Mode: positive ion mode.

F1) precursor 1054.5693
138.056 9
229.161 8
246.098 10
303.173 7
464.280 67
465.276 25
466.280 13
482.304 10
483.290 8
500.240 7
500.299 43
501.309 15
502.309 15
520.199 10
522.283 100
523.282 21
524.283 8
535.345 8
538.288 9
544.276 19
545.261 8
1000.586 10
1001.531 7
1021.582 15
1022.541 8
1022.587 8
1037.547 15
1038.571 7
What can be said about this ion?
Losses from the precursor: NH3 to 1037.547. Retention time: 5.3 min.

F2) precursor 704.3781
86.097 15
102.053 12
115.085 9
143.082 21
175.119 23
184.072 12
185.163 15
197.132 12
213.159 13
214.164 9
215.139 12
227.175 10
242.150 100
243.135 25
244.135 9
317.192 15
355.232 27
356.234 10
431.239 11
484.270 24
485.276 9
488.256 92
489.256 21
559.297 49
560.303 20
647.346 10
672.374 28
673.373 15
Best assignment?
Fragments with one fitting formula: 143.082 C6H11N2O2+, 86.097 C5H12N+. Retention time: 5.5 min.

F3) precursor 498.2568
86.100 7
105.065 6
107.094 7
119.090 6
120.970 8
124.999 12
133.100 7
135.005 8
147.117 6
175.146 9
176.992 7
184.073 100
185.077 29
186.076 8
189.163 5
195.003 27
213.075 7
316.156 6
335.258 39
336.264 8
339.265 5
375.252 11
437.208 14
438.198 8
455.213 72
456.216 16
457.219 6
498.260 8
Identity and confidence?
Ion formula C23H42NNaO7P+; adduct and structure open. This scan alone may not settle the call. Confidence 0.95. Retention time: 6.1 min.
Annotated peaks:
  133.100 C10H13+
  135.005 C5H4NaO3+
  147.117 C11H15+
  176.992 C3H7NaO5P+
  189.163 C14H21+
  195.003 C3H9NaO6P+
  335.258 C21H35O3+ (C2H7NNaO4P lost)
  375.252 C21H36NaO4+ (C2H6NO3P lost)
  498.260 C23H42NNaO7P+ (precursor)

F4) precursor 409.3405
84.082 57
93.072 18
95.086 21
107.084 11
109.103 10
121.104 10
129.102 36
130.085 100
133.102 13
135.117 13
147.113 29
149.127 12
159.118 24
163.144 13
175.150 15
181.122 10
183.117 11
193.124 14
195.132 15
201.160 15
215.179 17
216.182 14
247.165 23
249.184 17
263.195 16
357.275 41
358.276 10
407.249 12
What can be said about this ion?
Ion formula C24H45N2O3+; adduct and structure open. This scan alone may not settle the call. Retention time: 6.2 min.

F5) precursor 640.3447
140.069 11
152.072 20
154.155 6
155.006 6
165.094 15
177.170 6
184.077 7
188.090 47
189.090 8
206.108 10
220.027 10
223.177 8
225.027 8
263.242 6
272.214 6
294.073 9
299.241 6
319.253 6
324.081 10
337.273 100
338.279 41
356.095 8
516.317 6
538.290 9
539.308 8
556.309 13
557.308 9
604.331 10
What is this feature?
Ion formula C29H55NO12P+; adduct and structure open. Retention time: 6.2 min.

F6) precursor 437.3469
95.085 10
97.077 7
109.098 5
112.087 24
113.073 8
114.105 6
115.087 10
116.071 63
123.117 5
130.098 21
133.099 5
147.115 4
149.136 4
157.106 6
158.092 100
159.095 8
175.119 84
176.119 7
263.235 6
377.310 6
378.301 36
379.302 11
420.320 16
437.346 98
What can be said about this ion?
A weak lead: FA 18:2 amide of arginine, C24H44N4O3, [M+H]+. Confidence 0.50. Retention time: 6.3 min.
Annotated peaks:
  95.085 C7H11+
  112.087 C5H10N3+
  115.087 C5H11N2O+
  116.071 C5H10NO2+
  123.117 C9H15+
  130.098 C5H12N3O+
  158.092 C6H12N3O2+
  175.119 C6H15N4O2+
  378.301 C23H40NO3+ (CH5N3 lost)
  420.320 C24H42N3O3+ (NH3 lost)
  437.346 C24H45N4O3+ (precursor)

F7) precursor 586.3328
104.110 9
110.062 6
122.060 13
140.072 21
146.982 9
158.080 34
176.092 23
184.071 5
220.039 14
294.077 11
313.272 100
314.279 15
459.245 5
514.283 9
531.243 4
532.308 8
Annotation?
Ion formula probably C26H53NO11P+. This scan alone may not settle the call. Retention time: 6.5 min.

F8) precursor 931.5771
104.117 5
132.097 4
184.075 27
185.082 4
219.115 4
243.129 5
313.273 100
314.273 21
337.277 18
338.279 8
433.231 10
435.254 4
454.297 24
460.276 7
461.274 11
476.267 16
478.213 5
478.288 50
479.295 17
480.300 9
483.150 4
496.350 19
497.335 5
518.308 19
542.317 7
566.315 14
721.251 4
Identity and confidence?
A weak lead: LPC 14:1, C22H44NO7P, [2M+H]+. Another ion of the same compound would help confirm this. Confidence 0.53. Retention time: 6.5 min.
Annotated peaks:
  184.075 C12H10NO+
  219.115 C10H20O3P+
  313.273 C19H37O3+
  476.267 C23H44NO5P2+
  480.300 C23H48NO5P2+
  496.350 C27H48N2O6+•
  518.308 C22H49NO10P+

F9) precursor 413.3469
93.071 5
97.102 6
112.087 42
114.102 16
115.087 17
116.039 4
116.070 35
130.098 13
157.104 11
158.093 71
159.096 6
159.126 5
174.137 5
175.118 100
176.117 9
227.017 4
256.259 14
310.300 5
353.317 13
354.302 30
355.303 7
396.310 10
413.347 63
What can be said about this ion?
Tentatively C16:0 N-Acyl Arginine, CCCCCCCCCCCCCCCC(=O)NC(CCCN=C(N)N)C(=O)O or a related isomer (C22H44N4O3, [M+H]+). Confidence 0.69. Retention time: 6.6 min.
Annotated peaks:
  112.087 C5H10N3+
  114.102 C5H12N3+
  115.087 C5H11N2O+
  158.093 C6H12N3O2+
  175.118 C6H15N4O2+
  176.117 C10H14N3+
  413.347 C22H45N4O3+ (precursor)
Chance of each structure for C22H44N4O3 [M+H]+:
  C16:0 N-Acyl Arginine, CCCCCCCCCCCCCCCC(=O)NC(CCCN=C(N)N)C(=O)O: 0.69
  other: 0.31

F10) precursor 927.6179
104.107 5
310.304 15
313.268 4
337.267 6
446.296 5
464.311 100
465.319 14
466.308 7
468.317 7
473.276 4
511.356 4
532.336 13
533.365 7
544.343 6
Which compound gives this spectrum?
Ion formula probably C46H93N2O12P2+. Another ion of the same compound would help confirm this. Confidence 0.77. Retention time: 6.9 min.
Annotated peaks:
  104.107 C5H14NO+
  464.311 C27H44O6+•
  465.319 C27H45O6+
  468.317 C22H46NO9+
  473.276 C23H42N2O6P+
  511.356 C29H52O5P+

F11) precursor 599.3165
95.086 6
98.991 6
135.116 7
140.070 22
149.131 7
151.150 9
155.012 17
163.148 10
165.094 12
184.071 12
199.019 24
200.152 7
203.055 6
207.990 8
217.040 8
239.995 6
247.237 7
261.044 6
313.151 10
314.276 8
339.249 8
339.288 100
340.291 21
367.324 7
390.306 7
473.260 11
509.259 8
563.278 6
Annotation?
Probably LPI 18:1, C27H51O12P, as [M+H]+. This scan alone may not settle the call. Confidence 0.71. Retention time: 6.9 min.
Annotated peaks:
  95.086 C7H11+
  135.116 C10H15+
  163.148 C12H19+
  203.055 C8H11O6+
  339.288 C21H39O3+

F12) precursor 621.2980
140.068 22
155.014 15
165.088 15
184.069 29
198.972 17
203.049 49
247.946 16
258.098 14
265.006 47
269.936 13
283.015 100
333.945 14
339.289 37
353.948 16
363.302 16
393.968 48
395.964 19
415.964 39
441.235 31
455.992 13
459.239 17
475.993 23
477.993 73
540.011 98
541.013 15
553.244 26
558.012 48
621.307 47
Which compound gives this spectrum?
Ion formula probably C27H51NaO12P+. Retention time: 7.0 min.

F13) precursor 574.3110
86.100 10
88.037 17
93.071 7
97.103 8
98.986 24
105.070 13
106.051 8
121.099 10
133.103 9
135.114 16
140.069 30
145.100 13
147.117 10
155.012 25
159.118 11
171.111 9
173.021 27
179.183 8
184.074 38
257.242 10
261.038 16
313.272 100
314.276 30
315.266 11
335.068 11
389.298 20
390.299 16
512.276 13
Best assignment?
Ion formula probably C28H49NO9P+. Retention time: 7.0 min.

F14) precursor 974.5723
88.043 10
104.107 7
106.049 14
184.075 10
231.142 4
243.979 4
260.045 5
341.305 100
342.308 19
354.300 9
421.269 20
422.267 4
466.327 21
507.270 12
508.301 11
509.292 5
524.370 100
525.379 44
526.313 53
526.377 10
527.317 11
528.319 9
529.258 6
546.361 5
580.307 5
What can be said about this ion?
Fragments with one fitting formula: 106.049 C3H8NO3+, 104.107 C5H14NO+. Retention time: 7.4 min.

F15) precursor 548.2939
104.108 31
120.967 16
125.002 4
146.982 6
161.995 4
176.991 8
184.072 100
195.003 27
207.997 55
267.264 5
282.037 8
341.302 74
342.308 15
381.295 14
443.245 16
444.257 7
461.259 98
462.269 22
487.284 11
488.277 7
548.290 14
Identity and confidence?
Ion formula C24H48NNaO9P+; adduct and structure open. Retention time: 7.5 min.

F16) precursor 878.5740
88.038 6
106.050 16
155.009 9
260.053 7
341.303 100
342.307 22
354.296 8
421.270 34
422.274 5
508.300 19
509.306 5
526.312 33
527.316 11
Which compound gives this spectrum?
Ion formula probably C45H85NO13P+. This scan alone may not settle the call. Retention time: 7.5 min.

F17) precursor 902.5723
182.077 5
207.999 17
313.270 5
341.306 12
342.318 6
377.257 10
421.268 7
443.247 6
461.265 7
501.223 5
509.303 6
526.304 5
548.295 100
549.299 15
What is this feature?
Probably PI 38:5, C47H81O13P, as [M+NH4]+. Confidence 0.73. Retention time: 7.9 min.
Annotated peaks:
  341.306 C21H41O3+
  461.265 C23H42O7P+
  501.223 C24H38O9P+
  509.303 C28H46O6P+

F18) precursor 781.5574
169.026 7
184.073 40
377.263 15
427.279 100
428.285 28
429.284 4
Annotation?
Ion formula probably C44H79NO8P+. What was isolated is the M+1 isotope of that ion. Retention time: 8.0 min.

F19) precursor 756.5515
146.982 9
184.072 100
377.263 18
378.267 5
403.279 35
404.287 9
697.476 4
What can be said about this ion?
Likely formula C42H78NO8P ([M+H]+, ion C42H79NO8P+). This scan alone may not settle the call. Confidence 0.91. Retention time: 8.1 min.
Annotated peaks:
  184.072 C5H15NO4P+

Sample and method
Organism: Mus musculus
MS platform: maXis 4G
This injection: material: duodenum; extract: methanol-water (7:3); treatment: glycocholic acid gavage
Study: Bile acids gavage experiment
